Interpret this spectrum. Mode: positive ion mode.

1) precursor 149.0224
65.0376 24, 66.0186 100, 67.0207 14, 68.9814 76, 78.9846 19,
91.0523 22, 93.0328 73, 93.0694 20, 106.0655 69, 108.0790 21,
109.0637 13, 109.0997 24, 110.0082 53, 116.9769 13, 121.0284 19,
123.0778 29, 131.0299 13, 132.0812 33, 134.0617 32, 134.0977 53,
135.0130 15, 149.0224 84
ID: Best ion formula, uncertain: C8H5O3+. Much of the strong signal is not assigned to this ion. RT = 757 s

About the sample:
Species named by the depositors: Homo sapiens
MS platform: 6545 Q-TOF LC/MS
Study: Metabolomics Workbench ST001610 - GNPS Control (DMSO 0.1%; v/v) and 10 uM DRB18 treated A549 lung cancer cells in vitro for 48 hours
